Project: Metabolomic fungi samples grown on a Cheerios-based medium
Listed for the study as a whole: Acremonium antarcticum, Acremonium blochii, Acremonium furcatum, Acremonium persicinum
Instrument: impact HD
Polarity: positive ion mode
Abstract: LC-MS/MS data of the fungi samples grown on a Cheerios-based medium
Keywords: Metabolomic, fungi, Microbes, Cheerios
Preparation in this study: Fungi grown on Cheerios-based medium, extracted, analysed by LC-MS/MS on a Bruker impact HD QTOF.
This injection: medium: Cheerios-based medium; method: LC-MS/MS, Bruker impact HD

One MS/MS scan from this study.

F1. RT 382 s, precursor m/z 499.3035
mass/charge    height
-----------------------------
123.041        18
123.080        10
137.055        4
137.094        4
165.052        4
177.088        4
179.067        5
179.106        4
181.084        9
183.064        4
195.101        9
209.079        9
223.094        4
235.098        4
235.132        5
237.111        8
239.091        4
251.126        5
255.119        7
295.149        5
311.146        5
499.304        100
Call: C28H44NaO6+; most likely C28H44O6 as [M+Na]+. No structure assigned. Another ion of the same compound would help confirm this.
Fragment ions: m/z 499.304 C28H44NaO6+ (precursor); m/z 311.146 C14H24NaO6+; m/z 255.119 C11H20NaO5+; m/z 239.091 C12H15O5+; m/z 237.111 C13H17O4+; m/z 235.132 C14H19O3+; m/z 223.094 C10H16NaO4+; m/z 209.079 C9H14NaO4+; m/z 195.101 C11H15O3+; m/z 183.064 C9H11O4+; m/z 181.084 C8H14NaO3+; m/z 179.106 C11H15O2+; m/z 179.067 C8H12NaO3+; m/z 177.088 C9H14NaO2+; m/z 165.052 C7H10NaO3+; m/z 137.094 C7H14NaO+
